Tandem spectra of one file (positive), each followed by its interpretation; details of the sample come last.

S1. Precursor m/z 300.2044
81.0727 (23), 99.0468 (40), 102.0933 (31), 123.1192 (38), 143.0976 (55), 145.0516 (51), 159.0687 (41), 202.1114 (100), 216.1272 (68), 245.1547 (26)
Tentative composition C13H26N5O3+. This spectrum alone may not be enough to confirm it. Observed at 2.9 min.

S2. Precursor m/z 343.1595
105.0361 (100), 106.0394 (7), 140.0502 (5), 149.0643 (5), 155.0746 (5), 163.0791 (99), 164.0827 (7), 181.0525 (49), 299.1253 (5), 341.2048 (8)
Candidate ion formulas, none certain: C18H23N4OS+ (score 0.22, explains 78%). Observed at 2.9 min.

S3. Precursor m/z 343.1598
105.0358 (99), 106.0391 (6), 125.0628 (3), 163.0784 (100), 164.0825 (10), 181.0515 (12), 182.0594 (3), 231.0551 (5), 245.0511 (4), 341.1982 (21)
Candidate ion formulas, none certain: C18H23N4OS+ (score 0.25, explains 78%). Observed at 2.9 min.

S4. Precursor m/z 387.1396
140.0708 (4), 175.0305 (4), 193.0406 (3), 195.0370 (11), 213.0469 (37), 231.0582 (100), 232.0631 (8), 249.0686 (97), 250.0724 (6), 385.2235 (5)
Likely metal adduct ion. Observed at 3.0 min.

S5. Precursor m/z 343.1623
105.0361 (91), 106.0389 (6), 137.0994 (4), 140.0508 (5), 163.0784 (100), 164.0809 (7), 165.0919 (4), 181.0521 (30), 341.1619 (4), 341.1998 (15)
Tentative composition C19H23N2O4+. This scan alone may not settle the call. Some main peaks are unassigned, so the spectrum may be mixed. Observed at 3.2 min.

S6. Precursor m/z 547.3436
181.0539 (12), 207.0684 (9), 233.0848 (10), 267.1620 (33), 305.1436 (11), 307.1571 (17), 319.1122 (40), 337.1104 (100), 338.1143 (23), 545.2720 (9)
Candidate ion formulas, none certain: C27H51N2O7S+ (score 0.20, explains 92%). Observed at 3.3 min.

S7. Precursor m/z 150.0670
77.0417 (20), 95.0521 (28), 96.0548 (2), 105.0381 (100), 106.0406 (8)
Ion C7H8N3O+, likely [M+H]+ of C7H7N3O; structure open. Some main peaks are unassigned, so the spectrum may be mixed. Observed at 3.7 min.

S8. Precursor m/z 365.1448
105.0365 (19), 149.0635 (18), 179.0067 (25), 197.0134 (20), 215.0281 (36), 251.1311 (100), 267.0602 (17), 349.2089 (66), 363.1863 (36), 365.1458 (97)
No confident match or formula. Observed at 3.9 min.

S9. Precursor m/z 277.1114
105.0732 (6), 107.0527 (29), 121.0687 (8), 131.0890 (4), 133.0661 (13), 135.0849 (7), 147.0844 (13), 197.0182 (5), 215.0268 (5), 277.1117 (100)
Candidate ion formulas, none certain: C13H17N4OS+ (score 0.18, explains 65%); C12H21O5S+ (score 0.10, explains 61%). Observed at 3.9 min.

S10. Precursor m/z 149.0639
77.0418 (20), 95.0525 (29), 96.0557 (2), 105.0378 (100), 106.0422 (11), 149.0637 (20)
Candidate ion formulas, none certain: C6H13O2S+ (score 0.13, explains 65%). Observed at 4.1 min.

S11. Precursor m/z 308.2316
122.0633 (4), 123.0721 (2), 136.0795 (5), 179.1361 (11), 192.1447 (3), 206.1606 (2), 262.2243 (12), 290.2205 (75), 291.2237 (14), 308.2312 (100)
Neutral losses: H2O to 290.2205, CH2O2 to 262.2243. Candidate ion formulas, none certain: C17H30N3O2+ (score 0.44, explains 34%). Observed at 4.2 min.

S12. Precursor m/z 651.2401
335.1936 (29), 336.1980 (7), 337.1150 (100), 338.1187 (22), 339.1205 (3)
Tentative composition C34H36N4NaO8+. Observed at 4.3 min.

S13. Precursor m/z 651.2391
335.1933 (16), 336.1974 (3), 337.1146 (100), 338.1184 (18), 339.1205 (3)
Tentative composition C34H36N4NaO8+. Observed at 4.4 min.

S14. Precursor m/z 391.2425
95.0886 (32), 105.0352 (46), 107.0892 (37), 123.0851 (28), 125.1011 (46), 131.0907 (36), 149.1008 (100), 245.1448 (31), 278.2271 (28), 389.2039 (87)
Tentative composition C21H36NaO5+. Another ion of the same compound would help confirm this. Observed at 4.5 min.

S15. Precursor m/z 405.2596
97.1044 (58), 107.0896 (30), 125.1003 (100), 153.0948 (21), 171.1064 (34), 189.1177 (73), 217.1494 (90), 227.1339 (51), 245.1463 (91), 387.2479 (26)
Neutral losses: H2O to 387.2479. Observed at 4.7 min.

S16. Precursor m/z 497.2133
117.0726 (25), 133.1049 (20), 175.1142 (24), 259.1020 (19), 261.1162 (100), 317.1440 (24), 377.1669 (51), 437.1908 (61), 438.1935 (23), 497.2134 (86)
Neutral losses: C2H4O2 to 437.1908. Observed at 4.8 min.

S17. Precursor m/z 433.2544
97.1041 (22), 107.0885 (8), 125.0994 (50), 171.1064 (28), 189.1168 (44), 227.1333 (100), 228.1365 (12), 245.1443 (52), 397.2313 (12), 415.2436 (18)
Neutral losses: H2O to 415.2436, 2 H2O to 397.2313. Observed at 4.9 min.

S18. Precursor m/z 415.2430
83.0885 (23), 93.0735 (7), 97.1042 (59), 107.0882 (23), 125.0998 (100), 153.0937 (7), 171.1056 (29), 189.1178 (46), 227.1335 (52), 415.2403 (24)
Tentative composition C23H36NaO5+. Another ion of the same compound would help confirm this. Some main peaks are unassigned, so the spectrum may be mixed. Observed at 4.9 min.

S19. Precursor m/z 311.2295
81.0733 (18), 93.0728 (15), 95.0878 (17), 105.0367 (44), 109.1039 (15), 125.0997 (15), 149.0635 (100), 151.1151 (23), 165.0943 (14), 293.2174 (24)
Neutral losses: H2O to 293.2174. Observed at 4.9 min.

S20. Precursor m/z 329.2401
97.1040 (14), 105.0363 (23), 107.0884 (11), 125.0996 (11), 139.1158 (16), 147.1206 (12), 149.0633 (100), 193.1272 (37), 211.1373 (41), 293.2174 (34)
Neutral losses: 2 H2O to 293.2174. Observed at 5.0 min.

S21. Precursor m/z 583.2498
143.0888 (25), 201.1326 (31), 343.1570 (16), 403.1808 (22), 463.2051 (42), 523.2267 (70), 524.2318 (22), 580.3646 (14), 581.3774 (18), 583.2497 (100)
Tentative composition C33H35N4O6+. This scan alone may not settle the call. Observed at 5.1 min.
Peaks: m/z 201.1326 C8H17N4O2+ | m/z 463.2051 C30H27N2O3+ loss of C3H8N2O3 | m/z 523.2267 C32H31N2O5+ loss of CH4N2O | m/z 583.2497 C33H35N4O6+ precursor

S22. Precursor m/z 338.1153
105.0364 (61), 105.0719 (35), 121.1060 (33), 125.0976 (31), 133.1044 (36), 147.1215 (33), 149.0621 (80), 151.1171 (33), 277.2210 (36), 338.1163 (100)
Tentative composition C16H15F2N5Na+. This scan alone may not settle the call. Observed at 5.1 min.

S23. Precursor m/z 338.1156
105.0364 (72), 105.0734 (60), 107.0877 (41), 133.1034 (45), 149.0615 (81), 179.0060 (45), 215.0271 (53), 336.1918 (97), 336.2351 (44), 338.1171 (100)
Tentative composition C16H15F2N5Na+. This scan alone may not settle the call. Observed at 5.2 min.

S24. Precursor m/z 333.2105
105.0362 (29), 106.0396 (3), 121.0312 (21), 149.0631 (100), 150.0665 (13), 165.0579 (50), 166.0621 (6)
Tentative composition C20H29O4+. This scan alone may not settle the call. Some main peaks are unassigned, so the spectrum may be mixed. Observed at 5.2 min.

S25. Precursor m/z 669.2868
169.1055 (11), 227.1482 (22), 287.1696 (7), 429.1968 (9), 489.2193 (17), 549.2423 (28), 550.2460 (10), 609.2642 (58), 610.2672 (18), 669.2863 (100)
Neutral losses: C2H4O2 to 609.2642, C6H12O6 to 489.2193. Observed at 5.3 min.

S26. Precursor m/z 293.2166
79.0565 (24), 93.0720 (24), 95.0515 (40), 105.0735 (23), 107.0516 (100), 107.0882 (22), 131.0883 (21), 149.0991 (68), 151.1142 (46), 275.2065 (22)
Neutral losses: H2O to 275.2065. Observed at 5.5 min.

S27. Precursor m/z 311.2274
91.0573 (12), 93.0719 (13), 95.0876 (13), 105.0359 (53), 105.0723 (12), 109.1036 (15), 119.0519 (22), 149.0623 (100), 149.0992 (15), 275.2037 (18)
Low-mass fragments fit 93.0719 C7H9+. Observed at 5.5 min.

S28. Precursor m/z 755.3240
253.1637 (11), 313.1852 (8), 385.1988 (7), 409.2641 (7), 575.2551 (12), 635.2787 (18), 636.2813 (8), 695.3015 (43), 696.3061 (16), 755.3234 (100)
Neutral losses: C2H4O2 to 695.3015, C6H12O6 to 575.2551. Candidate ion formulas, none certain: C47H47O9+ (score 0.13, explains 93%). Observed at 5.5 min.

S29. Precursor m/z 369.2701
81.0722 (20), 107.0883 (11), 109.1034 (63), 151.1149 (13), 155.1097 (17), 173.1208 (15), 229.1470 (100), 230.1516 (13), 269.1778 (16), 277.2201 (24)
Not annotated. Observed at 5.5 min.

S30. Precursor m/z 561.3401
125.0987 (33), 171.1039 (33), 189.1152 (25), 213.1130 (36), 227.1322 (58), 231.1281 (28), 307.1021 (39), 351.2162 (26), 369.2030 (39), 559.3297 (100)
Candidate ion formulas, none certain: C27H49N2O10+ (score 0.18, explains 86%). Observed at 5.6 min.

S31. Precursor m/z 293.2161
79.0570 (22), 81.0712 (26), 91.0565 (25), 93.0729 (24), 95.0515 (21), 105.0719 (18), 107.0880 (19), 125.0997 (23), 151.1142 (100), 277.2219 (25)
Low-mass fragments fit 81.0712 C6H9+. Observed at 5.6 min.

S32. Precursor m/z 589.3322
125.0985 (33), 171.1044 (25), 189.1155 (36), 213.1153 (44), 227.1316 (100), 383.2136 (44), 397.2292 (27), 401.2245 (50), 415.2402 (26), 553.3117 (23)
Neutral losses: 2 H2O to 553.3117. Observed at 5.6 min.

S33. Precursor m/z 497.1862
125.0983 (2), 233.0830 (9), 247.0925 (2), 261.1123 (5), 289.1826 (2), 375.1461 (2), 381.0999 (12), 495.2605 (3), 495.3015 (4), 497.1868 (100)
Unassigned. Observed at 5.6 min.

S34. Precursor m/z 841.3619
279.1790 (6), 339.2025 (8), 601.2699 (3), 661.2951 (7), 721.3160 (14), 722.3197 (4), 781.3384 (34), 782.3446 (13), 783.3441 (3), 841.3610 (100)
Neutral losses: C2H4O2 to 781.3384, C6H12O6 to 661.2951. Observed at 5.7 min.

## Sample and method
Species: Homo sapiens
Instrument: maXis
Study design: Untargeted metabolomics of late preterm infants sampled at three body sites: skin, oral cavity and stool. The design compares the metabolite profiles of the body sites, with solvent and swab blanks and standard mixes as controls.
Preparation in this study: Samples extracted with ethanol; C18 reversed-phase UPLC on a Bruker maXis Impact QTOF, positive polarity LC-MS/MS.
Material: oral cavity swab
Clinical group: healthy late preterm infant
Method: C18 RP-UPLC maXis Impact positive mode
